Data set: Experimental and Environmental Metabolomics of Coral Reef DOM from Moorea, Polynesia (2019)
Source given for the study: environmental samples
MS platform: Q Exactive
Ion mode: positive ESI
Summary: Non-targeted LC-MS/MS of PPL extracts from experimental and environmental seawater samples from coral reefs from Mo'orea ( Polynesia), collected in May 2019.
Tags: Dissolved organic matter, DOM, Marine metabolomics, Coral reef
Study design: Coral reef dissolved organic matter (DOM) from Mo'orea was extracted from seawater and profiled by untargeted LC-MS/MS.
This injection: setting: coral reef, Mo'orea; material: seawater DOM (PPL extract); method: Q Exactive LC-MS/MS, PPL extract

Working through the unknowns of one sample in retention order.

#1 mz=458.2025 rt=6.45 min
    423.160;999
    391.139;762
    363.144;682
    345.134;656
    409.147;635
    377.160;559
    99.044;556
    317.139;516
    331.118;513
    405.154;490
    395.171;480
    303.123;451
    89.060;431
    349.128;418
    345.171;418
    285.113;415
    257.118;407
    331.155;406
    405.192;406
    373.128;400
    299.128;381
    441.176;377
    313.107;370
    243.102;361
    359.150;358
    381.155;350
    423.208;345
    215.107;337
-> Ion C21H32NO10+, likely [M+NH4]+ of C21H28O10; structure open.
Peak formulas, by exact mass: 441.176 = C21H29O10+ (NH3 lost); 405.154 = C21H25O8+ (2 H2O + NH3 lost); 395.171 = C20H27O8+ (CH5NO2 lost); 391.139 = C20H23O8+ (CH9NO2 lost); 381.155 = C19H25O8+ (C2H7NO2 lost); 377.160 = C20H25O7+ (CH7NO3 lost); 373.128 = C20H21O7+ (CH11NO3 lost); 363.144 = C19H23O7+ (C2H9NO3 lost); 359.150 = C20H23O6+ (CH9NO4 lost); 349.128 = C18H21O7+; 345.171 = C20H25O5+; 345.134 = C19H21O6+; 331.155 = C19H23O5+; 331.118 = C18H19O6+; 317.139 = C18H21O5+; 313.107 = C18H17O5+; 299.128 = C18H19O4+; 243.102 = C15H15O3+; 215.107 = C14H15O2+; 99.044 = C5H7O2+; 89.060 = C4H9O2+

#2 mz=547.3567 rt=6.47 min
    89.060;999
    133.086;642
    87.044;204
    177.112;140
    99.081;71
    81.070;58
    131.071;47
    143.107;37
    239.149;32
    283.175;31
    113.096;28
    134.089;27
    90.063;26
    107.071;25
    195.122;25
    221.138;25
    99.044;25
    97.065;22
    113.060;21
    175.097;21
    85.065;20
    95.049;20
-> By mass alone: 133.086 C6H13O3+, 99.081 C6H11O+, 89.060 C4H9O2+, 87.044 C4H7O2+, 81.070 C6H9+. Commonly read as 133.086 (polyethylene glycol unit), 89.060 (polyethylene glycol unit), though other structures fit.

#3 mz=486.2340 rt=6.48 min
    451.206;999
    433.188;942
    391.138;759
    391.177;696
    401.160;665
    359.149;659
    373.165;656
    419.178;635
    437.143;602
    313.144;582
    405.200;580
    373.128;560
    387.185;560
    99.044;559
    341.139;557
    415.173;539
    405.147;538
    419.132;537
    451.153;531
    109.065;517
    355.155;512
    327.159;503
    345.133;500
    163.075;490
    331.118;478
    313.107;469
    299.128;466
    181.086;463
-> The ion is C23H36NO10+.
Peak formulas, by exact mass: 433.188 = C23H29O8+ (2 H2O + NH3 lost); 419.178 = C18H29NO10+•; 405.200 = C18H31NO9+•; 401.160 = C22H25O7+ (CH11NO3 lost); 391.177 = C21H27O7+ (C2H9NO3 lost); 391.138 = C20H23O8+ (C3H13NO2 lost); 373.165 = C21H25O6+; 373.128 = C20H21O7+; 359.149 = C20H23O6+; 355.155 = C21H23O5+; 341.139 = C20H21O5+; 327.159 = C20H23O4+; 181.086 = C10H13O3+; 163.075 = C10H11O2+; 109.065 = C7H9O+; 99.044 = C5H7O2+

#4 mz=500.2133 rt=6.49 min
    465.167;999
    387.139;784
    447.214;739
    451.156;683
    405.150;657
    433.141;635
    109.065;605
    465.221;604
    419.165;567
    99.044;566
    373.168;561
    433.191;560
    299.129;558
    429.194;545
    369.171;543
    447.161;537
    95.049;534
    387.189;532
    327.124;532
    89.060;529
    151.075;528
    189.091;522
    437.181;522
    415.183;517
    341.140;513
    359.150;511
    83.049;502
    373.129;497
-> The ion is C23H34NO11+.
Peak formulas, by exact mass: 437.181 = C22H29O9+ (CH5NO2 lost); 415.183 = C19H29NO9+•; 387.189 = C18H29NO8+•; 373.129 = C20H21O7+; 369.171 = C22H25O5+; 359.150 = C20H23O6+; 341.140 = C20H21O5+; 189.091 = C12H13O2+; 151.075 = C9H11O2+; 109.065 = C7H9O+; 99.044 = C5H7O2+; 95.049 = C6H7O+; 89.060 = C4H9O2+; 83.049 = C5H7O+

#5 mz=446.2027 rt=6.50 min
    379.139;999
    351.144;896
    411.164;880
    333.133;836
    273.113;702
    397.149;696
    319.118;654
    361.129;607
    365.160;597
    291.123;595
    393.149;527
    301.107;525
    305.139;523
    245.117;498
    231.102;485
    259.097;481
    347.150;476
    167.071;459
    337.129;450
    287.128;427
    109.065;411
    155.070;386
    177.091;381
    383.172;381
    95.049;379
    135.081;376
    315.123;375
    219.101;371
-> Ion C20H32NO10+, likely [M+NH4]+ of C20H28O10; structure open.
Peak formulas, by exact mass: 397.149 = C19H25O9+ (CH7NO lost); 379.139 = C19H23O8+ (CH9NO2 lost); 365.160 = C19H25O7+ (CH7NO3 lost); 361.129 = C19H21O7+ (CH11NO3 lost); 351.144 = C18H23O7+ (C2H9NO3 lost); 347.150 = C19H23O6+ (CH9NO4 lost); 337.129 = C17H21O7+; 333.133 = C18H21O6+; 319.118 = C17H19O6+; 315.123 = C18H19O5+; 305.139 = C17H21O5+; 301.107 = C17H17O5+; 287.128 = C17H19O4+; 245.117 = C15H17O3+; 231.102 = C14H15O3+; 219.101 = C13H15O3+; 177.091 = C11H13O2+; 167.071 = C9H11O3+; 155.070 = C8H11O3+; 135.081 = C9H11O+; 109.065 = C7H9O+; 95.049 = C6H7O+

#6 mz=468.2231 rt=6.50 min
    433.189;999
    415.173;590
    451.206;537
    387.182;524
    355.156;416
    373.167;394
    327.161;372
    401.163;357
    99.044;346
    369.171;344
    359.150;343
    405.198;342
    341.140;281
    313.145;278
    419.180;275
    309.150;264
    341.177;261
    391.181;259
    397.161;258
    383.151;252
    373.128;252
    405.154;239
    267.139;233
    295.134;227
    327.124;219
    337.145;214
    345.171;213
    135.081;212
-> Ion C23H34NO9+, likely [M+NH4]+ of C23H30O9; structure open.

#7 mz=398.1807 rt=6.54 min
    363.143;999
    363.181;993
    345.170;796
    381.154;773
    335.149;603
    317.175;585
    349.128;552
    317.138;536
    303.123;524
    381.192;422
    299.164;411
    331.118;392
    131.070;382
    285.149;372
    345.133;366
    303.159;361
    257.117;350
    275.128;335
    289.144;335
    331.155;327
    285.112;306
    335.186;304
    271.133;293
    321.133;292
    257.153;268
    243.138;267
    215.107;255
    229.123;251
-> Ion C19H28NO8+, likely [M+NH4]+ of C19H24O8; structure open.
Peak formulas, by exact mass: 381.154 = C19H25O8+ (NH3 lost); 349.128 = C18H21O7+ (CH7NO lost); 345.133 = C19H21O6+ (2 H2O + NH3 lost); 335.149 = C18H23O6+ (CH5NO2 lost); 331.118 = C18H19O6+ (CH9NO2 lost); 321.133 = C17H21O6+ (C2H7NO2 lost); 317.138 = C18H21O5+ (CH7NO3 lost); 303.159 = C18H23O4+ (CH5NO4 lost); 303.123 = C17H19O5+ (C2H9NO3 lost); 289.144 = C17H21O4+; 285.149 = C18H21O3+; 285.112 = C17H17O4+; 275.128 = C16H19O4+; 271.133 = C17H19O3+; 257.153 = C17H21O2+; 257.117 = C16H17O3+; 243.138 = C16H19O2+; 229.123 = C15H17O2+; 215.107 = C14H15O2+; 131.070 = C6H11O3+

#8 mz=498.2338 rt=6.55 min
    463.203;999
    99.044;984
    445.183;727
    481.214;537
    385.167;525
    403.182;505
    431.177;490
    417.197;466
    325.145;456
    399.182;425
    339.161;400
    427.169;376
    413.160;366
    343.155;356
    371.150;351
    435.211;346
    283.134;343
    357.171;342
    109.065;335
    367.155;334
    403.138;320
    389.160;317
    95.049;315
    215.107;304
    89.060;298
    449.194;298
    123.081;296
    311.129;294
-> The ion is C24H36NO10+.
Peak formulas, by exact mass: 435.211 = C19H33NO10+•; 413.160 = C23H25O7+ (CH11NO3 lost); 403.138 = C21H23O8+ (C3H13NO2 lost); 389.160 = C21H25O7+; 371.150 = C21H23O6+; 367.155 = C22H23O5+; 357.171 = C21H25O5+; 339.161 = C21H23O4+; 215.107 = C14H15O2+; 123.081 = C8H11O+; 109.065 = C7H9O+; 99.044 = C5H7O2+; 95.049 = C6H7O+; 89.060 = C4H9O2+

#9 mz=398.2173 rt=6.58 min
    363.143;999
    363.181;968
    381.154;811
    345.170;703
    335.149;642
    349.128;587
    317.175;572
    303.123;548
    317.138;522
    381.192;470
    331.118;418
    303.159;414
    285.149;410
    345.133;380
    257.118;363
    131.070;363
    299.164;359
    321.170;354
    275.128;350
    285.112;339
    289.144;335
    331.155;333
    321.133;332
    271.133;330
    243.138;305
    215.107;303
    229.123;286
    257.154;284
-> Ion C20H32NO7+, likely [M+NH4]+ of C20H28O7; structure open.
Peak formulas, by exact mass: 381.192 = C20H29O7+ (NH3 lost); 363.181 = C20H27O6+ (H2O + NH3 lost); 345.170 = C20H25O5+ (2 H2O + NH3 lost); 335.149 = C18H23O6+ (C2H9NO lost); 331.155 = C19H23O5+ (CH9NO2 lost); 321.170 = C18H25O5+ (C2H7NO2 lost); 321.133 = C17H21O6+ (C3H11NO lost); 317.175 = C19H25O4+ (CH7NO3 lost); 317.138 = C18H21O5+ (C2H11NO2 lost); 303.159 = C18H23O4+ (C2H9NO3 lost); 303.123 = C17H19O5+ (C3H13NO2 lost); 299.164 = C19H23O3+ (CH9NO4 lost); 289.144 = C17H21O4+; 285.149 = C18H21O3+; 285.112 = C17H17O4+; 271.133 = C17H19O3+; 257.154 = C17H21O2+; 215.107 = C14H15O2+; 131.070 = C6H11O3+

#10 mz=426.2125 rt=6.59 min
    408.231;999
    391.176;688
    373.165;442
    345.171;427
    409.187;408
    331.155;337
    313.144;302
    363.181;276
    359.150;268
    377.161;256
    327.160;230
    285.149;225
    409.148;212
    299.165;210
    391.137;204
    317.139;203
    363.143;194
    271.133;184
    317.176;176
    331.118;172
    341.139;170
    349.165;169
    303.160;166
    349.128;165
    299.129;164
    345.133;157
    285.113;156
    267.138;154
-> Ion C21H32NO8+, likely [M+NH4]+ of C21H28O8; structure open.
Peak formulas, by exact mass: 409.187 = C21H29O8+ (NH3 lost); 391.176 = C21H27O7+ (H2O + NH3 lost); 377.161 = C20H25O7+ (CH7NO lost); 373.165 = C21H25O6+ (2 H2O + NH3 lost); 363.181 = C20H27O6+ (CH5NO2 lost); 363.143 = C19H23O7+ (C2H9NO lost); 359.150 = C20H23O6+ (CH9NO2 lost); 349.165 = C19H25O6+ (C2H7NO2 lost); 349.128 = C18H21O7+ (C3H11NO lost); 345.171 = C20H25O5+ (CH7NO3 lost); 345.133 = C19H21O6+ (C2H11NO2 lost); 341.139 = C20H21O5+ (CH11NO3 lost); 331.155 = C19H23O5+ (C2H9NO3 lost); 331.118 = C18H19O6+ (C3H13NO2 lost); 327.160 = C20H23O4+ (CH9NO4 lost); 317.176 = C19H25O4+; 317.139 = C18H21O5+; 313.144 = C19H21O4+; 303.160 = C18H23O4+; 299.165 = C19H23O3+; 299.129 = C18H19O4+; 285.149 = C18H21O3+; 267.138 = C18H19O2+

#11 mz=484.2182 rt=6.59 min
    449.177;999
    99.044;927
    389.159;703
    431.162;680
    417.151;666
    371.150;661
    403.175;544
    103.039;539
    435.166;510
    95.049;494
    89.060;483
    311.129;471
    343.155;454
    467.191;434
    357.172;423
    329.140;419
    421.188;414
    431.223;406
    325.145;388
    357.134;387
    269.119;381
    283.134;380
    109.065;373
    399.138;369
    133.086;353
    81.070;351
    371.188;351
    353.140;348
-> Ion C23H34NO10+, likely [M+NH4]+ of C23H30O10; structure open.
Peak formulas, by exact mass: 467.191 = C23H31O10+ (NH3 lost); 435.166 = C22H27O9+ (CH7NO lost); 403.175 = C22H27O7+ (CH7NO3 lost); 389.159 = C21H25O7+ (C2H9NO3 lost); 371.150 = C21H23O6+; 357.134 = C20H21O6+; 353.140 = C21H21O5+; 343.155 = C20H23O5+; 325.145 = C20H21O4+; 133.086 = C6H13O3+; 109.065 = C7H9O+; 103.039 = C4H7O3+; 99.044 = C5H7O2+; 95.049 = C6H7O+; 89.060 = C4H9O2+; 81.070 = C6H9+

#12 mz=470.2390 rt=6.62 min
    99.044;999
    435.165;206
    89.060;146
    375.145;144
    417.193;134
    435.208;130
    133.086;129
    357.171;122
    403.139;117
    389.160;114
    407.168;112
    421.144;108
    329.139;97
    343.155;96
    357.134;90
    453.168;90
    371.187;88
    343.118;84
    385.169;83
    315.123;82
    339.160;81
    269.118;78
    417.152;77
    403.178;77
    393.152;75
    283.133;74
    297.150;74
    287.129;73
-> Ion C23H36NO9+, likely [M+NH4]+ of C23H32O9; structure open.
Peak formulas, by exact mass: 417.193 = C23H29O7+ (2 H2O + NH3 lost); 389.160 = C21H25O7+ (C2H11NO2 lost); 375.145 = C20H23O7+ (C3H13NO2 lost); 371.187 = C22H27O5+ (CH9NO4 lost); 357.171 = C21H25O5+; 357.134 = C20H21O6+; 343.155 = C20H23O5+; 339.160 = C21H23O4+; 133.086 = C6H13O3+; 99.044 = C5H7O2+; 89.060 = C4H9O2+

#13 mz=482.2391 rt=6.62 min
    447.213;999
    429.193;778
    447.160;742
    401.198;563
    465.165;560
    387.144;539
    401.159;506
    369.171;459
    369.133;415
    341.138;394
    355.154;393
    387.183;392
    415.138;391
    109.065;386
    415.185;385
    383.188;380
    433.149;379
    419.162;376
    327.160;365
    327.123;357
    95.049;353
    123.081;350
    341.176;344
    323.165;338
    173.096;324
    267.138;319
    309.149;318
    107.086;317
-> The ion is C24H36NO9+.
Peak formulas, by exact mass: 415.185 = C19H29NO9+•; 401.198 = C23H29O6+ (CH7NO3 lost); 401.159 = C22H25O7+ (C2H11NO2 lost); 387.144 = C21H23O7+ (C3H13NO2 lost); 369.171 = C22H25O5+; 369.133 = C21H21O6+; 355.154 = C21H23O5+; 341.176 = C21H25O4+; 323.165 = C21H23O3+; 173.096 = C12H13O+; 123.081 = C8H11O+; 109.065 = C7H9O+; 107.086 = C8H11+; 95.049 = C6H7O+

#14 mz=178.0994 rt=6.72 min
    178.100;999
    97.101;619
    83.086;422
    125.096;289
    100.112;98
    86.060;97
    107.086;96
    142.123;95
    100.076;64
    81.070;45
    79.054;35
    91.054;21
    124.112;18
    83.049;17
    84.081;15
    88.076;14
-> [M+H]+ of C8H16ClNO; best candidate, uncertain: 8-chlorooctanamide, NC(=O)CCCCCCCCl. Class: Fatty Acyls.
Peak formulas, by exact mass: 178.100 = precursor; 142.123 = C8H16NO+ (HCl lost); 100.112 = C6H14N+ (C2H3ClO lost); 100.076 = C5H10NO+ (C3H7Cl lost); 97.101 = C7H13+ (CH4ClNO lost); 86.060 = C4H8NO+ (C4H9Cl lost); 83.086 = C6H11+ (C2H6ClNO lost); 81.070 = C6H9+ (C2H8ClNO lost); 79.054 = C6H7+ (C2H10ClNO lost)
Ranked candidates for C8H16ClNO [M+H]+: 8-chlorooctanamide, NC(=O)CCCCCCCCl 0.64; something else 0.36

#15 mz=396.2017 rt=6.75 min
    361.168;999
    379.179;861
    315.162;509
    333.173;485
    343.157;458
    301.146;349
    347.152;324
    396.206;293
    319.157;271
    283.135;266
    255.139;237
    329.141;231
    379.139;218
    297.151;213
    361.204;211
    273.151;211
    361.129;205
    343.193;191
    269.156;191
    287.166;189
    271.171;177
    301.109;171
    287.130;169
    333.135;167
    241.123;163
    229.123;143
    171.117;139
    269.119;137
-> The ion is C20H30NO7+. A better scan would help confirm this.
